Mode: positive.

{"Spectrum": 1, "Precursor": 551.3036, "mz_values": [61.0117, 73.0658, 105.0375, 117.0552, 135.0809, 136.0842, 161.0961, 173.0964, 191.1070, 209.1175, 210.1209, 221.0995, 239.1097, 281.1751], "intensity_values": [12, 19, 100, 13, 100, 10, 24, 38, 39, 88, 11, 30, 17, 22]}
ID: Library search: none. Formula: undetermined. By mass alone: 135.0809 C9H11O+, 117.0552 C5H9O3+, 73.0658 C4H9O+. tR 345 s.

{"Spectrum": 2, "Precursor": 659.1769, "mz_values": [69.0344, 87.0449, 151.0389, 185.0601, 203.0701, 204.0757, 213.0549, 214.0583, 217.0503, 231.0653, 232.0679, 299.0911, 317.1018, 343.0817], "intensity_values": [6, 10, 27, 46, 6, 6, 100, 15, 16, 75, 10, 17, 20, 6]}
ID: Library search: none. Formula candidates: C23H35N2O20+, score 0.21. By mass alone: 87.0449 C4H7O2+, 69.0344 C4H5O+. tR 346 s.

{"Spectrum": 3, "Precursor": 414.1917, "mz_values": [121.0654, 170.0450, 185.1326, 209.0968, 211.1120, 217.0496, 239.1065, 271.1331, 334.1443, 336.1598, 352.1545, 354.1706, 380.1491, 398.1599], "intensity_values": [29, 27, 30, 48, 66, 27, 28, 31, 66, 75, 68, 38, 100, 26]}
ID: Ion C23H28NO6+, likely [M+H]+ of C23H27NO6; structure open. Confidence 0.81. tR 347 s.
Peak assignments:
398.1599 = C22H24NO6+ loss of CH4
380.1491 = C22H22NO5+ loss of CH6O
354.1706 = C21H24NO4+ loss of C2H4O2
352.1545 = C21H22NO4+ loss of C2H6O2
336.1598 = C21H22NO3+ loss of C2H6O3
334.1443 = C21H20NO3+ loss of C2H8O3
271.1331 = C17H19O3+ loss of C6H9NO3
239.1065 = C16H15O2+ loss of C7H13NO4
217.0496 = C12H9O4+ loss of C11H19NO2
211.1120 = C15H15O+
209.0968 = C15H13O+
185.1326 = C14H17+
170.0450 = C7H8NO4+
121.0654 = C8H9O+

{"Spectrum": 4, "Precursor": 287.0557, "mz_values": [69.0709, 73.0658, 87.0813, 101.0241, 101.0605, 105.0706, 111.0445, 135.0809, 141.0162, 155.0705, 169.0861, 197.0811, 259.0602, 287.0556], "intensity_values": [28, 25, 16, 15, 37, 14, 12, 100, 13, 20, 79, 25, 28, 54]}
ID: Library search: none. Formula: undetermined. By mass alone: 101.0605 C5H9O2+, 101.0241 C4H5O3+, 73.0658 C4H9O+. tR 350 s.

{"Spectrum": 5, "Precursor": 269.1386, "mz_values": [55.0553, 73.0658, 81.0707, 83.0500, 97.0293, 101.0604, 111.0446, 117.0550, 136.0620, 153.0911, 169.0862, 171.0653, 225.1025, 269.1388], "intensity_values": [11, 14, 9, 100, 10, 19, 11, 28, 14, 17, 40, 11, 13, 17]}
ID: Tentative composition C14H21O5+. This ion alone may not settle the call. Confidence 0.62. tR 352 s.
Peak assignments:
269.1388 = C14H21O5+ precursor
171.0653 = C8H11O4+ loss of C6H10O
169.0862 = C9H13O3+ loss of C5H8O2
153.0911 = C9H13O2+ loss of C5H8O3
117.0550 = C5H9O3+ loss of C9H12O2
111.0446 = C6H7O2+ loss of C8H14O3
101.0604 = C5H9O2+ loss of C9H12O3
97.0293 = C5H5O2+ loss of C9H16O3
83.0500 = C5H7O+ loss of C9H14O4
81.0707 = C6H9+ loss of C8H12O5
73.0658 = C4H9O+ loss of C10H12O4
55.0553 = C4H7+

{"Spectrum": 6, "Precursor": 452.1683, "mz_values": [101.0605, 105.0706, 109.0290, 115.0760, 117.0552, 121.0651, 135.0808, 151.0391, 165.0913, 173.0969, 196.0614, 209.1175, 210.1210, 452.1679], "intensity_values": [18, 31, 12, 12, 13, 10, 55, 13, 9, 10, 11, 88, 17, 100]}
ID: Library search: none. Formula candidates: C25H26NO7+, score 0.08. By mass alone: 135.0808 C9H11O+, 121.0651 C8H9O+, 117.0552 C5H9O3+, 115.0760 C6H11O2+, 109.0290 C6H5O2+, 105.0706 C8H9+, 101.0605 C5H9O2+. tR 354 s.

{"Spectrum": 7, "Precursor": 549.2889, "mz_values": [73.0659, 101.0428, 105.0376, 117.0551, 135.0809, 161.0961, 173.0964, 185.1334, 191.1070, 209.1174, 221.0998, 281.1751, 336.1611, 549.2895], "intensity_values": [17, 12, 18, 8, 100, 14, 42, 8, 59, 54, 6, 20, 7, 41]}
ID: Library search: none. Formula: undetermined. By mass alone: 135.0809 C9H11O+, 117.0551 C5H9O3+. tR 356 s.

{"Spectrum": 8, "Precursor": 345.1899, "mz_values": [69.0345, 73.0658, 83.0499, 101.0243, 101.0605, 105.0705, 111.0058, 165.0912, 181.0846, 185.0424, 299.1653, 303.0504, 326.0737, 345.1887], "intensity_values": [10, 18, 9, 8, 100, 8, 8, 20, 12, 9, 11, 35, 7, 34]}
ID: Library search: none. Formula: undetermined. By mass alone: 105.0705 C8H9+, 101.0605 C5H9O2+, 101.0243 C4H5O3+, 83.0499 C5H7O+, 73.0658 C4H9O+. tR 363 s.

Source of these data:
Organism or sample type: Fusarium fujikuroi
MS platform: Q Exactive
Study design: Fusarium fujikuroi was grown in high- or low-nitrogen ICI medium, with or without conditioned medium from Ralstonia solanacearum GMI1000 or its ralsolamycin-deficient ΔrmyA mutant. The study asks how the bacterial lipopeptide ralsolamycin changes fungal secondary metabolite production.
Sample metadata: material: culture extract; treatment: unconditioned medium control; medium: low-nitrogen ICI medium (6 mM NH4NO3)
Data set: Fusarium
Accession: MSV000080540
